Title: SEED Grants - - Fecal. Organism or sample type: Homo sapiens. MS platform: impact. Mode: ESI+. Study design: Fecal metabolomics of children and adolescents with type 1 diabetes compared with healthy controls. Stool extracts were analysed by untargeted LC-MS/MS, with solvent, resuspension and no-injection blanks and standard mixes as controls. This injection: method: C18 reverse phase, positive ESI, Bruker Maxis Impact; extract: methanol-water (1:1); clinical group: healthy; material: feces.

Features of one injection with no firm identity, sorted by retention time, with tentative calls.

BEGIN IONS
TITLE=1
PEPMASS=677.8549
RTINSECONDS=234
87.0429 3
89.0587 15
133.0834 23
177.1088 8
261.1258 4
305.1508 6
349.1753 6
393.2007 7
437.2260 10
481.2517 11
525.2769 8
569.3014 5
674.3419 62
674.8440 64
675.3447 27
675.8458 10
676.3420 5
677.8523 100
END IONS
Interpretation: By mass alone: 89.0587 C4H9O2+, 87.0429 C4H7O2+.

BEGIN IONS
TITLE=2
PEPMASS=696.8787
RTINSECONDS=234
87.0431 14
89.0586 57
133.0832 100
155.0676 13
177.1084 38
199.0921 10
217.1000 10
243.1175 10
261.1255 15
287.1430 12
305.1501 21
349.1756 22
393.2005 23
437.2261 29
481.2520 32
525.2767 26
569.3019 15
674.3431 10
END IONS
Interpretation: By mass alone: 89.0586 C4H9O2+, 87.0431 C4H7O2+.

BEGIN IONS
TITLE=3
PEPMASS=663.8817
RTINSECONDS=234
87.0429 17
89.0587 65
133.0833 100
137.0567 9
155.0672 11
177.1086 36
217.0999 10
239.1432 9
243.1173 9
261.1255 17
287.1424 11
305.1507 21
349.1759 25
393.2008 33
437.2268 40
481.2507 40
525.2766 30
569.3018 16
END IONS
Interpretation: By mass alone: 89.0587 C4H9O2+, 87.0429 C4H7O2+.

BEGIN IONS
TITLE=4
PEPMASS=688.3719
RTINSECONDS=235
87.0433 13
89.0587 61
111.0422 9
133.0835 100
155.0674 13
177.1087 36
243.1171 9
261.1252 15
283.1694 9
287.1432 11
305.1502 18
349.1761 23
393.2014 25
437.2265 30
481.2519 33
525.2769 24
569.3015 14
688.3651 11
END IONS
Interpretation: By mass alone: 89.0587 C4H9O2+, 87.0433 C4H7O2+.

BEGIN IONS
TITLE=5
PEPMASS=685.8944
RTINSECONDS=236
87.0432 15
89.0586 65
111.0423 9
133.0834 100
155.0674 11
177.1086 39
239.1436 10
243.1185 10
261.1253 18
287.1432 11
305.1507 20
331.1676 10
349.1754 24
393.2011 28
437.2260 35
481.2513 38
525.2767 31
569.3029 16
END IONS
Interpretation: By mass alone: 89.0586 C4H9O2+, 87.0432 C4H7O2+.

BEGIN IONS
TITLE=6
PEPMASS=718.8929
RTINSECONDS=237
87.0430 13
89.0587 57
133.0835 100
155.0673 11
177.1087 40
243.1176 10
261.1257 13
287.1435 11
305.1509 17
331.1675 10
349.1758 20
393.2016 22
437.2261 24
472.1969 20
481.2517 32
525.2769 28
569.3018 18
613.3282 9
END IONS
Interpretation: By mass alone: 89.0587 C4H9O2+, 87.0430 C4H7O2+.

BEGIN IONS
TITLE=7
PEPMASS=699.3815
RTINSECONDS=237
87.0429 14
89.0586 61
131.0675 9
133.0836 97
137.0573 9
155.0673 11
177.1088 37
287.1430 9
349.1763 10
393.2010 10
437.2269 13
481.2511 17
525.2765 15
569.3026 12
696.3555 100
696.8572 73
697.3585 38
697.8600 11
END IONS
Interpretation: By mass alone: 89.0586 C4H9O2+, 87.0429 C4H7O2+.

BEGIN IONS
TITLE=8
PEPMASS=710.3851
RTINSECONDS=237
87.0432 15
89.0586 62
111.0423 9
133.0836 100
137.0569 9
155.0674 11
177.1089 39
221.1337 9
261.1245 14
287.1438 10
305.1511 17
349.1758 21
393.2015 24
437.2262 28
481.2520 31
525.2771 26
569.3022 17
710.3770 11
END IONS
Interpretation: By mass alone: 89.0586 C4H9O2+, 87.0432 C4H7O2+.

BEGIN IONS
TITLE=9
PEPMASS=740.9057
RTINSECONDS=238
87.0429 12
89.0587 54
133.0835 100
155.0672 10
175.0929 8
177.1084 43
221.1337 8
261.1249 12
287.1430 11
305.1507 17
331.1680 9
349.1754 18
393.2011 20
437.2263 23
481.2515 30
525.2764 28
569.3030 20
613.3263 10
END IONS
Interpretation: By mass alone: 89.0587 C4H9O2+, 87.0429 C4H7O2+.

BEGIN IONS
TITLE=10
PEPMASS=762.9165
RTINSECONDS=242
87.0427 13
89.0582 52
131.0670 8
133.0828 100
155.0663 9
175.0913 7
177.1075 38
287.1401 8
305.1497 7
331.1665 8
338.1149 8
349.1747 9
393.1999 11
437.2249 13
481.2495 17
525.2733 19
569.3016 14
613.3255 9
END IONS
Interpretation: By mass alone: 89.0582 C4H9O2+, 87.0427 C4H7O2+.

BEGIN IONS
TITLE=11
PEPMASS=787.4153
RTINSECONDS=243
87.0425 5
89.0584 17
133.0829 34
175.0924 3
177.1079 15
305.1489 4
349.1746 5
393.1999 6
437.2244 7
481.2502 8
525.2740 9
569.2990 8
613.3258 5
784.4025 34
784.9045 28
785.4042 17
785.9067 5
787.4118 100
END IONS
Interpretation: By mass alone: 89.0584 C4H9O2+, 87.0425 C4H7O2+.

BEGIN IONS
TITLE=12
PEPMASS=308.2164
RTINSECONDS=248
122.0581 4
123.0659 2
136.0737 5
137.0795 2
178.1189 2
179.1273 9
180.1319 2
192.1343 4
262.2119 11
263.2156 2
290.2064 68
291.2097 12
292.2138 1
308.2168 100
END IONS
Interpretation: Mass differences fit H2O to 290.2064, CH2O2 to 262.2119.

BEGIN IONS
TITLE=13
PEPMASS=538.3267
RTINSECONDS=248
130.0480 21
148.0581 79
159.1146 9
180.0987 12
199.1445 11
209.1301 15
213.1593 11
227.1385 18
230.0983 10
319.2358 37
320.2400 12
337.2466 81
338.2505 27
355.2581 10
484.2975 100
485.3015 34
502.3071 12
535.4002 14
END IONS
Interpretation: Mass differences fit 2 H2O to 502.3071, 3 H2O to 484.2975.

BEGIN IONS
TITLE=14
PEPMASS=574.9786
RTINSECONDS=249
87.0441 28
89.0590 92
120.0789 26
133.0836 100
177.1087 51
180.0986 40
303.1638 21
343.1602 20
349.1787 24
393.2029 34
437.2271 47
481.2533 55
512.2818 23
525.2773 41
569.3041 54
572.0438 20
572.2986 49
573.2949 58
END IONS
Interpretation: By mass alone: 89.0590 C4H9O2+, 87.0441 C4H7O2+.

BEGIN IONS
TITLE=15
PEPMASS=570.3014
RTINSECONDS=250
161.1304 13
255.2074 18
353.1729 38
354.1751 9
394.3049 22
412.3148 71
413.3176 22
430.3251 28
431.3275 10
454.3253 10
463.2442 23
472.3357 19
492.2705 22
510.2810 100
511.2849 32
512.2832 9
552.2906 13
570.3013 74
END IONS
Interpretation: Formula candidates: C31H44N3O5S+ 0.18. Mass differences fit H2O to 552.2906, C2H4O2 to 510.2810.

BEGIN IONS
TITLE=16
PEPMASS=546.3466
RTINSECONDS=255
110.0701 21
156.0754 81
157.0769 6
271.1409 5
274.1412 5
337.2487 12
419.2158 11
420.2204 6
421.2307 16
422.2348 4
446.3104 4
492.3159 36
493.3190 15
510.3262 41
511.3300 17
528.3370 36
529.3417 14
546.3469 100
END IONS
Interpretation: Mass differences fit H2O to 528.3370, 2 H2O to 510.3262, 3 H2O to 492.3159.

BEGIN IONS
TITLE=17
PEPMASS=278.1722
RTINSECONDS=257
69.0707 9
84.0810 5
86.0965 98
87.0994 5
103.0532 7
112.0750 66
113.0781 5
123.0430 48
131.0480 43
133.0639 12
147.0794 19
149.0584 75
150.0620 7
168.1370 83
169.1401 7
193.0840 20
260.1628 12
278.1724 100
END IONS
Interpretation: Formula candidates: C16H24NO3+ 0.75. If right, neutral C16H23NO3, [M+H]+. Under C16H24NO3+: peaks explained: 260.1628 C16H22NO2+, 168.1370 C10H18NO+, 149.0584 C9H9O2+, 147.0794 C10H11O+, 133.0639 C9H9O+, 131.0480 C9H7O+, 123.0430 C7H7O2+, 112.0750 C6H10NO+, 103.0532 C8H7+, 86.0965 C5H12N+, 84.0810 C5H10N+, 69.0707 C5H9+. Mass differences fit H2O to 260.1628.

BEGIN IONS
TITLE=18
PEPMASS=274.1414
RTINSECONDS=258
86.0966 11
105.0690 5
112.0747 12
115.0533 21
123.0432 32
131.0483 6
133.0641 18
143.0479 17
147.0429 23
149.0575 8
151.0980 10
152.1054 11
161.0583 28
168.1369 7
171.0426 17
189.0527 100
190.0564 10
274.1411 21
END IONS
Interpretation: Ion formula C16H20NO3+; adduct and structure open.

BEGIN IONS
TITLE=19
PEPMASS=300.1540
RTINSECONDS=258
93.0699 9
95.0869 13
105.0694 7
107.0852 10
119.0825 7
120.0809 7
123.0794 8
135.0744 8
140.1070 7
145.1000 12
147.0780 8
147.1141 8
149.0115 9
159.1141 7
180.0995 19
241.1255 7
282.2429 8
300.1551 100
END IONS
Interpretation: By mass alone: 95.0869 C7H11+.

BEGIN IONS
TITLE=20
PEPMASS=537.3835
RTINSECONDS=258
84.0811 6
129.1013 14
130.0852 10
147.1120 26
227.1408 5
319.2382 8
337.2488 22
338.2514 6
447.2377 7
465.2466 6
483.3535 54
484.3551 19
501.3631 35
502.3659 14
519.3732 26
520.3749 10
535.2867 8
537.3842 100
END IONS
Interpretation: Mass differences fit H2O to 519.3732, 2 H2O to 501.3631, 3 H2O to 483.3535. By mass alone: 147.1120 C6H15N2O2+, 84.0811 C5H10N+.

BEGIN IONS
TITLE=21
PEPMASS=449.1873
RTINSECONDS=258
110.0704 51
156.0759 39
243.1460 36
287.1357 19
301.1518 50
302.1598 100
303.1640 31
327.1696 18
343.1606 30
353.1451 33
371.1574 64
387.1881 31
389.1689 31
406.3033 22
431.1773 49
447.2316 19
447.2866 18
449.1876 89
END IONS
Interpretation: Formula candidates: C17H29N4O10+ 0.40. Mass differences fit H2O to 431.1773, C2H4O2 to 389.1689, C6H10O5 to 287.1357.

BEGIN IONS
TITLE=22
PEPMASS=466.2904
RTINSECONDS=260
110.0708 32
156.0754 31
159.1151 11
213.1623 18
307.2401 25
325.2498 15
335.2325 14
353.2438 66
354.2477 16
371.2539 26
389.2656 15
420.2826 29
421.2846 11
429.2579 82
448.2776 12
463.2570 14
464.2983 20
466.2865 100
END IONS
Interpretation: Mass differences fit H2O to 448.2776, CH2O2 to 420.2826.

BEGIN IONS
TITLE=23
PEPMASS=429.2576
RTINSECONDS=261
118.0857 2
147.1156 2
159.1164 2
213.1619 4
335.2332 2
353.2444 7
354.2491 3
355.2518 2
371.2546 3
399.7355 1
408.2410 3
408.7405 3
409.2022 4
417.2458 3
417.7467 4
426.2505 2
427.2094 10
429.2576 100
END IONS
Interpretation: Ion formula C24H38NaO5+; adduct and structure open. This ion alone may not settle the call.

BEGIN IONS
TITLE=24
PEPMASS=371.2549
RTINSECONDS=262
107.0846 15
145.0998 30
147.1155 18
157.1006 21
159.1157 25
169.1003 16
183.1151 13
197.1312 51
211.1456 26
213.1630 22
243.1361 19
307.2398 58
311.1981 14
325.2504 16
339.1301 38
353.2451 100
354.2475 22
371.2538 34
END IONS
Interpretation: Ion formula C24H35O3+; adduct and structure open. Likely class: Steroids and steroid derivatives. A better scan would help confirm this. (p = 0.90).
Fragment ions: 353.2451 C24H33O2+ (H2O lost); 325.2504 C23H33O+ (CH2O2 lost); 311.1981 C21H27O2+ (C3H8O lost); 307.2398 C23H31+ (CH2O2 + H2O lost); 243.1361 C16H19O2+ (C8H16O lost); 213.1630 C16H21+ (C8H14O3 lost); 197.1312 C15H17+ (C9H18O3 lost); 169.1003 C13H13+; 159.1157 C12H15+; 157.1006 C12H13+; 147.1155 C11H15+; 145.0998 C11H13+; 107.0846 C8H11+

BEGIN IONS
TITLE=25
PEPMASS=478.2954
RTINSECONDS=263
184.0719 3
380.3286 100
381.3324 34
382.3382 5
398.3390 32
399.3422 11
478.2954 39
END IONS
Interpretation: Best ion formula, uncertain: C27H44NO4S+.
